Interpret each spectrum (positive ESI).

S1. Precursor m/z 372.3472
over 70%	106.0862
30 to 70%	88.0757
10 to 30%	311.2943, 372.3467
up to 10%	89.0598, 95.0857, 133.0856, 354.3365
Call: Peaks explained: 311.2943 C20H39O2+, 106.0862 C4H12NO2+, 88.0757 C4H10NO+. [M+H]+ of C22H45NO3; probably N,N-bis(2-hydroxyethyl)octadecanamide, CCCCCCCCCCCCCCCCCC(=O)N(CCO)CCO or a near isomer. Confidence 0.77. It comes off at 11.4 min.
Chance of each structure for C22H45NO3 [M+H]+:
N,N-bis(2-hydroxyethyl)octadecanamide, CCCCCCCCCCCCCCCCCC(=O)N(CCO)CCO: 77%
none of these: 23%

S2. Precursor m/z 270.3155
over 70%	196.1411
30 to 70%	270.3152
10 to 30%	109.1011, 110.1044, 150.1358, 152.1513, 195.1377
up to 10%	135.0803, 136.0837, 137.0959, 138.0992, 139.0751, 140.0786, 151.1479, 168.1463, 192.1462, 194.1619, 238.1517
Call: Ion formula probably C18H40N+. This spectrum alone may not be enough to confirm it. Much of the strong signal is not assigned to this ion. It comes off at 9.8 min.

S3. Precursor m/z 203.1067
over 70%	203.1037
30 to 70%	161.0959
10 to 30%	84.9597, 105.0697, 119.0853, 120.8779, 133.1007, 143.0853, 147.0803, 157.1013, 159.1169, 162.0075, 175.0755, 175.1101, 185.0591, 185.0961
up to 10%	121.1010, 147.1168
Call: Neutral losses: H2O to 185.0961, C2H2O to 161.0959, CH2O2 to 157.1013, C2H4O2 to 143.0853. Fragments with one fitting formula: 157.1013 C12H13+, 143.0853 C11H11+, 133.1007 C10H13+, 119.0853 C9H11+, 105.0697 C8H9+. It comes off at 14.3 min.

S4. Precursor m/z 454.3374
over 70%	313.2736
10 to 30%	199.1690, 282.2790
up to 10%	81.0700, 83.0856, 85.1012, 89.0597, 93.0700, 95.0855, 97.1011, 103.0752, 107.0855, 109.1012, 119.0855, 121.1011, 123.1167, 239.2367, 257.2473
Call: Ion formula probably C22H48NO8+. This spectrum alone may not be enough to confirm it. Confidence 0.69. It comes off at 10.1 min.

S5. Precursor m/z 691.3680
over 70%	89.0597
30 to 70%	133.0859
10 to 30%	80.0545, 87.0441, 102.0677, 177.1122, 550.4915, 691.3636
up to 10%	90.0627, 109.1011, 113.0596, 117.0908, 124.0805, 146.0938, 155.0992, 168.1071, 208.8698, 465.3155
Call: Fragments with one fitting formula: 133.0859 C6H13O3+, 117.0908 C6H13O2+, 113.0596 C6H9O2+, 89.0597 C4H9O2+, 87.0441 C4H7O2+. Possible markers: 133.0859 (polyethylene glycol unit), 89.0597 (polyethylene glycol unit). Tentative formulas, best first: C37H55O12+ 0.39. It comes off at 13.1 min.

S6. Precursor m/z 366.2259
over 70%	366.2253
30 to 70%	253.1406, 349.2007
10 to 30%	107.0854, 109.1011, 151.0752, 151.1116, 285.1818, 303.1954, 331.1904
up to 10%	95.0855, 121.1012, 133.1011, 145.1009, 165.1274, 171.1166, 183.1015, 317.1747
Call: Ion C18H33NNaO5+, likely [M+Na]+ of C18H33NO5; structure open. This ion alone may not settle the call. Confidence 0.76. It comes off at 9.7 min.

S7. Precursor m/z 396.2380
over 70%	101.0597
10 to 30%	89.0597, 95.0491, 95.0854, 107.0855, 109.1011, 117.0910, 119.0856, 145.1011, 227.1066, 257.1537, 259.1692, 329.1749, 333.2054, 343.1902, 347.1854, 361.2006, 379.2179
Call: Neutral losses: H2O + NH3 to 361.2006. Assigned ions: 361.2006 C21H29O5+, 347.1854 C20H27O5+, 259.1692 C17H23O2+, 101.0597 C5H9O2+. Ion formula probably C21H34NO6+. Confidence 0.71. It comes off at 9.0 min.

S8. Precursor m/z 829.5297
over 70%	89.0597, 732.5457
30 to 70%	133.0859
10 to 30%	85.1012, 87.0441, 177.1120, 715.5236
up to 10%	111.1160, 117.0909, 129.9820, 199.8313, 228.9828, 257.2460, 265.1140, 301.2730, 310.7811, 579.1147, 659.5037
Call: Fragments with one fitting formula: 133.0859 C6H13O3+, 117.0909 C6H13O2+, 89.0597 C4H9O2+, 87.0441 C4H7O2+, 85.1012 C6H13+. Possible markers: 133.0859 (polyethylene glycol unit), 89.0597 (polyethylene glycol unit). It comes off at 12.1 min.

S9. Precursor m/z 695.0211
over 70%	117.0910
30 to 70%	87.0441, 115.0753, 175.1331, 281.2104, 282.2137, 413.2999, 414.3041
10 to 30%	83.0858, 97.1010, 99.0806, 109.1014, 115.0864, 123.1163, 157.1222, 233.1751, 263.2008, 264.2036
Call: Fragments with one fitting formula: 117.0910 C6H13O2+, 115.0753 C6H11O2+, 109.1014 C8H13+, 97.1010 C7H13+, 87.0441 C4H7O2+. It comes off at 12.2 min.

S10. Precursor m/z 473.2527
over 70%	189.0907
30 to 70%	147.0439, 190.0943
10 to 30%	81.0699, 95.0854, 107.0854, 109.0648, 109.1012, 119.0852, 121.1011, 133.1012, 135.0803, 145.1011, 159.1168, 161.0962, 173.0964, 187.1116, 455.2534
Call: Fragments with one fitting formula: 135.0803 C9H11O+, 133.1012 C10H13+, 119.0852 C9H11+, 109.1012 C8H13+, 107.0854 C8H11+. It comes off at 8.1 min.

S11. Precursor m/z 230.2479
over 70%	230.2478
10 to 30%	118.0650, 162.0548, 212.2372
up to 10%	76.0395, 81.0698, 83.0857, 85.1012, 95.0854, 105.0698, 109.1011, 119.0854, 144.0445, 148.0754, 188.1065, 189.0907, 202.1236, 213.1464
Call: Neutral losses: H2O to 212.2372. Fragments: 212.2372 C14H30N+, 109.1011 C8H13+, 95.0854 C7H11+, 85.1012 C6H13+, 83.0857 C6H11+, 81.0698 C6H9+. Ion formula probably C14H32NO+. It comes off at 8.9 min.

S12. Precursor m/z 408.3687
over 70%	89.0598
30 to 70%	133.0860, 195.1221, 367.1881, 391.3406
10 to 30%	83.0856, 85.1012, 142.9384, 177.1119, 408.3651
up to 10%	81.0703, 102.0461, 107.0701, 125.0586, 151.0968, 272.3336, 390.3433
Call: Assigned ions: 391.3406 C22H47O5+, 195.1221 C8H19O5+, 85.1012 C6H13+, 83.0856 C6H11+. Ion C22H50NO5+, likely [M+NH4]+ of C22H46O5; structure open. Confidence 0.85. It comes off at 13.0 min.
Chance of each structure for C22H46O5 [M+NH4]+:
2-[2-[2-(2-tetradecoxyethoxy)ethoxy]ethoxy]ethanol, CCCCCCCCCCCCCCOCCOCCOCCOCCO: 49%
CCCCCCCCCCC(C)CCOCCOCCOCCOCCO (in silico): 3%
none of these: 48%

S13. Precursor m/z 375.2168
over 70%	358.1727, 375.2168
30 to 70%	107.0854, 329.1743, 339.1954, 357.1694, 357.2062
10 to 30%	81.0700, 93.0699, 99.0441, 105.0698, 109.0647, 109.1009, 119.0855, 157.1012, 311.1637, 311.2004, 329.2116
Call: Neutral losses: H2O to 357.2062, 2 H2O to 339.1954, C2H6O to 329.1743, CH2O2 + H2O to 311.2004. Ion formula C22H31O5+; adduct and structure open. Confidence 0.99. It comes off at 8.1 min.

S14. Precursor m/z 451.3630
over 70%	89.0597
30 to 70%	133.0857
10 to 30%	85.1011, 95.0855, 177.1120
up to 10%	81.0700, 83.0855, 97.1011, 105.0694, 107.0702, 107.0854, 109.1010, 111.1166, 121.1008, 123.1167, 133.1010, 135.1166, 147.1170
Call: Fragment formulas: 109.1010 C8H13+, 95.0855 C7H11+, 85.1011 C6H13+. [M+H]+ of C24H50O7; a weak lead is Hexaethylene glycol monododecyl ether, CCCCCCCCCCCCOCCOCCOCCOCCOCCOCCO or something close to it. Confidence 0.53. It comes off at 11.8 min.
Chance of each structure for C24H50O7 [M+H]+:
Hexaethylene glycol monododecyl ether, CCCCCCCCCCCCOCCOCCOCCOCCOCCOCCO: 53%
none of these: 47%

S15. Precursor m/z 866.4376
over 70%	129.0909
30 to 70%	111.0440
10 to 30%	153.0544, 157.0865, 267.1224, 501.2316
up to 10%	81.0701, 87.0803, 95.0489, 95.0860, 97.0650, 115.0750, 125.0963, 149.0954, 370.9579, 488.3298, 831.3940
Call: Fragments with one fitting formula: 153.0544 C8H9O3+, 129.0909 C7H13O2+, 111.0440 C6H7O2+, 97.0650 C6H9O+. It comes off at 11.1 min.

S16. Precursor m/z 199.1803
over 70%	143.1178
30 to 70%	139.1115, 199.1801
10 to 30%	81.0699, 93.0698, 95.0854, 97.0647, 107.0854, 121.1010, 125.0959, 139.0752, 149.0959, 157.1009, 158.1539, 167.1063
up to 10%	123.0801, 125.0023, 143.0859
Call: Neutral losses: C4H8 to 143.1178. Main product ions: 143.1178 C7H15N2O+, 139.1115 C9H15O+. Ion C11H23N2O+, likely [M+H]+ of C11H22N2O; structure open. Confidence 0.80. It comes off at 7.7 min.

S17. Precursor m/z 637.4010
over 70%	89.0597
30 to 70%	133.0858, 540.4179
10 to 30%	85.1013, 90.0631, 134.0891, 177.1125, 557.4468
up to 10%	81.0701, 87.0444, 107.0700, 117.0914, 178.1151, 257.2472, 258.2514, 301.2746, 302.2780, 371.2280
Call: [M+NH4]+ of C28H58O12S; a weak lead is CCCCCCCCCCCCOCCOCCOCCOCCOCCOCCOCCOCCOS(=O)(=O)O or something close to it. Class: Organic sulfuric acids and derivatives. The selected precursor is its M+1 isotope peak. Confidence 0.62. It comes off at 12.2 min.

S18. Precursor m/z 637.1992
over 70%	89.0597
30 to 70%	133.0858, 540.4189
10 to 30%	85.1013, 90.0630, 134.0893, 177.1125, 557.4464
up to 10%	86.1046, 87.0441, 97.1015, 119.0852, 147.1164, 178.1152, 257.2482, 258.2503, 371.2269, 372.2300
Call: Fragments with one fitting formula: 133.0858 C6H13O3+, 89.0597 C4H9O2+, 87.0441 C4H7O2+, 85.1013 C6H13+. Possible markers: 133.0858 (polyethylene glycol unit), 89.0597 (polyethylene glycol unit). It comes off at 12.2 min.

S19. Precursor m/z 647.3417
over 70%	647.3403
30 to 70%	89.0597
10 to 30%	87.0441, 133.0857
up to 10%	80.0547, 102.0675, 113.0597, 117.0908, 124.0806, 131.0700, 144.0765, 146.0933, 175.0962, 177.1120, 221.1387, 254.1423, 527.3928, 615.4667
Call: Fragments with one fitting formula: 133.0857 C6H13O3+, 117.0908 C6H13O2+, 113.0597 C6H9O2+, 89.0597 C4H9O2+, 87.0441 C4H7O2+. Possible markers: 133.0857 (polyethylene glycol unit), 89.0597 (polyethylene glycol unit). It comes off at 13.1 min.

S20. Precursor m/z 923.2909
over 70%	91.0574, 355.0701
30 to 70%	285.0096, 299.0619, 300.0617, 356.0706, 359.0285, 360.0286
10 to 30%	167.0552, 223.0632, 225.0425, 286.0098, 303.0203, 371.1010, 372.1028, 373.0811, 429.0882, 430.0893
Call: Reads as siloxane background ion. Confidence 0.95. It comes off at 12.7 min.

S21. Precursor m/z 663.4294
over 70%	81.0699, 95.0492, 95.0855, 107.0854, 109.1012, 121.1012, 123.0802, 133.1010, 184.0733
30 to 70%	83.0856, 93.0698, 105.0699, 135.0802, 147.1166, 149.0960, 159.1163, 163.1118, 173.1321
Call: Fragments with one fitting formula: 133.1010 C10H13+, 109.1012 C8H13+, 107.0854 C8H11+, 95.0855 C7H11+, 81.0699 C6H9+. It comes off at 10.6 min.

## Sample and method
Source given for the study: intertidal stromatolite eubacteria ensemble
Mass spectrometer: Q Exactive
Preparation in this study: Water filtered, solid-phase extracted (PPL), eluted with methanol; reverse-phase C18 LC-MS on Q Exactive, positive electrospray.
Sample: setting: stromatolite barrage pool; extract: methanol (100%); method: C18 reverse phase, positive ESI, Q Exactive; material: pool water (dissolved organic matter); site: S2
Title: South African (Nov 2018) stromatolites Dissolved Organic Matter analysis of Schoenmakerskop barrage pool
